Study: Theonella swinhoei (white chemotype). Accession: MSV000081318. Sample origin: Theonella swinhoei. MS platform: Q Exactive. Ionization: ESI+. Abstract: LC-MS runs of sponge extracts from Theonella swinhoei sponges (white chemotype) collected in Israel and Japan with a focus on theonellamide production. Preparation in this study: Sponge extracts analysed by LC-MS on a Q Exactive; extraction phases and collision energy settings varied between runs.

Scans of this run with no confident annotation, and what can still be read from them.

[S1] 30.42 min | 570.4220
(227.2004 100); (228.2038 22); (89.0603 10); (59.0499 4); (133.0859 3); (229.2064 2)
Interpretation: Low-mass fragments fit 89.0603 C4H9O2+.

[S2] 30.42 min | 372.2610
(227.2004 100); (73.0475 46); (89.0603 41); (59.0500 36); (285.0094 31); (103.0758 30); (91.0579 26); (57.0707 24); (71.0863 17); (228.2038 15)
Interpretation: Low-mass fragments fit 103.0758 C5H11O2+, 89.0603 C4H9O2+, 71.0863 C5H11+, 59.0500 C3H7O+, 57.0707 C4H9+. Commonly read as 89.0603 (polyethylene glycol unit), though other structures fit.

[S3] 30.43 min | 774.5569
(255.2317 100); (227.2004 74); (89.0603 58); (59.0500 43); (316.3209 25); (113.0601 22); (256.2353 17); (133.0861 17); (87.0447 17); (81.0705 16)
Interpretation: Low-mass fragments fit 113.0601 C6H9O2+, 89.0603 C4H9O2+, 87.0447 C4H7O2+, 81.0705 C6H9+, 59.0500 C3H7O+. Commonly read as 89.0603 (polyethylene glycol unit), though other structures fit.
